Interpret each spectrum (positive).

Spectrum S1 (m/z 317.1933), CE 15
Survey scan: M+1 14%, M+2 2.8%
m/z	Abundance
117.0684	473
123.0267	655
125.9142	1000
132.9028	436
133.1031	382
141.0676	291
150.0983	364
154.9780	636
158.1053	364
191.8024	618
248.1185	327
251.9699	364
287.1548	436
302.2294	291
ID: Tentative composition C20H27O3+. What was isolated is the M+2 isotope of that ion. Retention time: 8.5 min.

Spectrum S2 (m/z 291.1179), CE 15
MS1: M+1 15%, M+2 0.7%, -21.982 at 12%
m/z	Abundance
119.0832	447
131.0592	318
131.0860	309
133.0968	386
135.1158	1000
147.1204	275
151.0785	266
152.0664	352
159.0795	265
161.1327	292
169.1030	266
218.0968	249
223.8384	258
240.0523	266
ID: Tentative composition C14H20NaO5+. Possibly formed in the source. Much of the strong signal is not assigned to this ion. Retention time: 7.0 min.

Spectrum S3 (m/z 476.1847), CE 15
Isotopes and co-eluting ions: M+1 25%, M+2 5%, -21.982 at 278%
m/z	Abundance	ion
115.0545	126	C9H7+
143.0489	150	C10H7O+
147.1125	45
171.0414	191	C9H8NaO2+
171.0472	45
173.0581	51	C9H10NaO2+
201.0535	1000
202.0570	41
300.1551	856
301.1581	245
302.1365	63
303.1413	40	C12H24NaO7+
304.1444	58
ID: C22H31NNaO9+; most likely C22H31NO9 as [M+Na]+. No structure assigned. Another ion of the same compound would help confirm this. (p = 0.83). Retention time: 6.0 min.

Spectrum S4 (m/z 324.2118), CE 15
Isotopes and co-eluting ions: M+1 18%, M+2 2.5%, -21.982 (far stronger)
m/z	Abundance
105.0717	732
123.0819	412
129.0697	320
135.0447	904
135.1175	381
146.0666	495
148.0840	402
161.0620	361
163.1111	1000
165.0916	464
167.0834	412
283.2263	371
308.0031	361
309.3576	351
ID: Tentative composition C16H31NNaO4+. Another ion of the same compound would help confirm this. Retention time: 6.6 min.

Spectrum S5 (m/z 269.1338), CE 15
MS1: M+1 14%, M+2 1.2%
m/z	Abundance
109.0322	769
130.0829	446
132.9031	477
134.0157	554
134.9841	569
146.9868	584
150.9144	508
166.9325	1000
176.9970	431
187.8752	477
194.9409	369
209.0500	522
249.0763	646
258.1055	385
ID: No annotation. Retention time: 4.5 min.

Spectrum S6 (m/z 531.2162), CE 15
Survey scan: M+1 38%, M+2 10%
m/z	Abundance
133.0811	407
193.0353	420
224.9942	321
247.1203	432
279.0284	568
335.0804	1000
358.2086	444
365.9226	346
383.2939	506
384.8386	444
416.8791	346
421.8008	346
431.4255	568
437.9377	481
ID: Tentative composition C26H36NaO10+. This scan alone may not settle the call. Much of the strong signal is not assigned to this ion. Retention time: 7.6 min.

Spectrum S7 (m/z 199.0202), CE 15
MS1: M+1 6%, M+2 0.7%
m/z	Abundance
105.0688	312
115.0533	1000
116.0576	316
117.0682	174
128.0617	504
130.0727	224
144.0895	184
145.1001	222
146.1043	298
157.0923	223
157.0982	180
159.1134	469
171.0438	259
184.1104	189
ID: Unassigned. Retention time: 6.5 min.

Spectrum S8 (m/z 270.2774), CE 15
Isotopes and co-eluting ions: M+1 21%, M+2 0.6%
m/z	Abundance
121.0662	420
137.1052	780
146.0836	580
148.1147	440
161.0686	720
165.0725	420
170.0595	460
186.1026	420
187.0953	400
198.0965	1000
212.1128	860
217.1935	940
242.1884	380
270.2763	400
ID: The ion is C17H36NO+. This scan alone may not settle the call. Much of the strong signal is not assigned to this ion. Retention time: 9.7 min.

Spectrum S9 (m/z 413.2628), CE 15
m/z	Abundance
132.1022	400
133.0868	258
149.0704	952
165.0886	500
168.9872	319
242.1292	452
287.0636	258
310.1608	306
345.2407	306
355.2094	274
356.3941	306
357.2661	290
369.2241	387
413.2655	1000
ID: Ranked ion formulas (unconfirmed): C21H37N2O6+, score 0.10. The spectrum may be mixed. Retention time: 9.8 min.

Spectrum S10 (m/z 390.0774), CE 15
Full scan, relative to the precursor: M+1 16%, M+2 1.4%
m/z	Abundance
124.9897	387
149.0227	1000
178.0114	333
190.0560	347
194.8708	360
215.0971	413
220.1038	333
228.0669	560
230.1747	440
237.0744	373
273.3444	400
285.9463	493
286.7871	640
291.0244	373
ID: No confident match or formula. Retention time: 4.5 min.

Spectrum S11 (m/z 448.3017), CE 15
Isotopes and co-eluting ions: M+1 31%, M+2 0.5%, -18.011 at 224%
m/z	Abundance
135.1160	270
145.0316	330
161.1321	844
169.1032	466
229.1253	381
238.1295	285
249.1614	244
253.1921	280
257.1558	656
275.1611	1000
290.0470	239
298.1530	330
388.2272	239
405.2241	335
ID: Tentative composition C26H42NO5+. This scan alone may not settle the call. Much of the strong signal is not assigned to this ion. Retention time: 6.7 min.

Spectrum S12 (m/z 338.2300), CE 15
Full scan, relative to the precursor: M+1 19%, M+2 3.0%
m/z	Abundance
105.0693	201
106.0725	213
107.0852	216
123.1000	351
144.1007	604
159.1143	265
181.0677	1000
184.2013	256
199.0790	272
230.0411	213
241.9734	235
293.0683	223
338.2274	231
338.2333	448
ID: Tentative composition C19H32NO4+. This scan alone may not settle the call. Much of the strong signal is not assigned to this ion. Retention time: 6.8 min.

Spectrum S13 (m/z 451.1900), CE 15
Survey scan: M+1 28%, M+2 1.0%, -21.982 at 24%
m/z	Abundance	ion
119.0851	182	C9H11+
217.0348	161	C8H9O7+
275.1196	254
275.1523	178
275.1609	1000	C15H24NaO3+
276.1591	225
276.1677	214
277.1714	229
277.1775	293	C15H26NaO3+
278.1398	179
296.7253	190
314.0985	225
332.1142	218
349.2402	179
ID: Tentative composition C21H32NaO9+. This spectrum alone may not be enough to confirm it. (p = 0.54). Retention time: 3.1 min.

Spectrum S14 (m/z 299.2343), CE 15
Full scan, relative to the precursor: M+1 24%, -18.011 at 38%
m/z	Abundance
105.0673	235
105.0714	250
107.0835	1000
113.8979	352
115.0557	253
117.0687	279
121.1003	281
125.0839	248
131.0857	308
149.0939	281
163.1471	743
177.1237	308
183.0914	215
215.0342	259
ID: Tentative composition C21H31O+. This scan alone may not settle the call. Much of the strong signal is not assigned to this ion. Retention time: 7.2 min.

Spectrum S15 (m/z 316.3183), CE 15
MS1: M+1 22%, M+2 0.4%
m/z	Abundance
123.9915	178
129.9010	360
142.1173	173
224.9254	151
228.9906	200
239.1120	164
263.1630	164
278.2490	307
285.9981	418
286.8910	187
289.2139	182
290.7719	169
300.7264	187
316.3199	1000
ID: Tentative composition C19H42NO2+. This scan alone may not settle the call. Much of the strong signal is not assigned to this ion. Retention time: 7.8 min.

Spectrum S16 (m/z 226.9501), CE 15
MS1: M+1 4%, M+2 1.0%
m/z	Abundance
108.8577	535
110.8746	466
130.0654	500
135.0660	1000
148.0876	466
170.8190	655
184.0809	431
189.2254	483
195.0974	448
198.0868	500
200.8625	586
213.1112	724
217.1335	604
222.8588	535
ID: No confident match or formula. Retention time: 12.3 min.

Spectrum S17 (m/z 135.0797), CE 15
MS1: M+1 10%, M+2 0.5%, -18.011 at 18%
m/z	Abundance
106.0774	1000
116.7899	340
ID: The ion is C9H11O+. Possibly formed in the source. (p = 0.91). Retention time: 3.5 min.

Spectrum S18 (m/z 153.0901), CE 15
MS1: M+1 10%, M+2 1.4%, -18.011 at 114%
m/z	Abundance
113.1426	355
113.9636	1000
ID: The ion is C9H13O2+. This scan alone may not settle the call. Much of the strong signal is not assigned to this ion. Retention time: 3.5 min.

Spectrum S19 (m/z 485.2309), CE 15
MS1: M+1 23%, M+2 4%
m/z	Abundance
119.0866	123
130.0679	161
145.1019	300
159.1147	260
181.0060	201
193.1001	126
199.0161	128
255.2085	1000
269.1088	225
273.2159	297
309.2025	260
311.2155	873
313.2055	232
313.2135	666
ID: Ranked ion formulas (unconfirmed): C23H37N2O7S+, score 0.12. Fragments with one fitting formula: 145.1019 C11H13+, 119.0866 C9H11+. Retention time: 7.0 min.

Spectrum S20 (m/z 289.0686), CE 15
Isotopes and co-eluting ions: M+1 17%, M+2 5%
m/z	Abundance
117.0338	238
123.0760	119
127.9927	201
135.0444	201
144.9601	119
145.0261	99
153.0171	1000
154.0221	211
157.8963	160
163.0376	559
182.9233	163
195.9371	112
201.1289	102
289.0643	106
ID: Tentative composition C15H13O6+. Retention time: 4.0 min.

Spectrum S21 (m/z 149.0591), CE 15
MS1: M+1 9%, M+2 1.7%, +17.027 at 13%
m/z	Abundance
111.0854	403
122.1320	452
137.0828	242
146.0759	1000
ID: Tentative composition C9H9O2+. Another ion of the same compound would help confirm this. Much of the strong signal is not assigned to this ion. Retention time: 8.1 min.

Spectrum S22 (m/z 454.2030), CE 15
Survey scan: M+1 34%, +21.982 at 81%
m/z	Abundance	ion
122.9270	44
123.0451	52	C7H7O2+
141.0171	48	C6H5O4+
149.0569	58
190.0894	56
203.0631	79
228.0420	48
254.7711	52
278.1724	1000
279.1597	59	C16H23O4+
279.1758	204
339.1284	58
363.9044	49
413.2665	44
ID: The ion is C22H32NO9+. This scan alone may not settle the call. (p = 0.91). Retention time: 3.9 min.

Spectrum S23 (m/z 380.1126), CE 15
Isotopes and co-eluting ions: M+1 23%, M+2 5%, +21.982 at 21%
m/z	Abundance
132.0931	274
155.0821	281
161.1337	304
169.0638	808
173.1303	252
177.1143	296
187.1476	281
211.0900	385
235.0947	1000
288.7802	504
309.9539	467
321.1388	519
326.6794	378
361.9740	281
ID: Tentative composition C18H22NO6S+. This scan alone may not settle the call. Retention time: 7.1 min.

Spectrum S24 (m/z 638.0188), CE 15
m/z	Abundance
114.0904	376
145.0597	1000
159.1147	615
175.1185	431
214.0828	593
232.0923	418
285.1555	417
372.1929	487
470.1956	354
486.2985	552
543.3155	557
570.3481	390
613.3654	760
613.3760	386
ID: Fragments with one fitting formula: 145.0597 C5H9N2O3+. The spectrum may be mixed. Retention time: 4.1 min.

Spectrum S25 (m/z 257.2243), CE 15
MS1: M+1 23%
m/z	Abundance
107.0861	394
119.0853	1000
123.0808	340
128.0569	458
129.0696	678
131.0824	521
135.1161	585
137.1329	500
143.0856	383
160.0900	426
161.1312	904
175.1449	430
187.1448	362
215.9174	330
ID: The ion is C19H29+. This scan alone may not settle the call. Much of the strong signal is not assigned to this ion. Retention time: 6.9 min.

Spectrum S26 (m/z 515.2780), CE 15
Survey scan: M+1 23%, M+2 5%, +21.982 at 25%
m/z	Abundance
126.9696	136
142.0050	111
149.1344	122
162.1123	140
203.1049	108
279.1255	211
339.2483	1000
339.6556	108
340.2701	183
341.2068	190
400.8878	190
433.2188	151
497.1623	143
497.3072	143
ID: Losses from the precursor: C6H8O6 to 339.2483. Retention time: 7.5 min.

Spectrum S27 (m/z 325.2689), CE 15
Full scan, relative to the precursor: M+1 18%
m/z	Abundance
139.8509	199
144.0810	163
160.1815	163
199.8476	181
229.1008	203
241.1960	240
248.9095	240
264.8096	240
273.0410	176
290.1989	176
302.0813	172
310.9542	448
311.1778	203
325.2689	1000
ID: Fragments with one fitting formula: 160.1815 C8H22N3+. Retention time: 9.8 min.

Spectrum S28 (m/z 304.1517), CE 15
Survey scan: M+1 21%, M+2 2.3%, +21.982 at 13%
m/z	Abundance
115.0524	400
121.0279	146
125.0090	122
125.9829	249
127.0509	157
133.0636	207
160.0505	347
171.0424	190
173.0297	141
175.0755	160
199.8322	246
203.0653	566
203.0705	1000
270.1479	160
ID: Tentative composition C17H22NO4+. This scan alone may not settle the call. Retention time: 3.1 min.

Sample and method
Acquired on: Waters SYNAPT G2-S
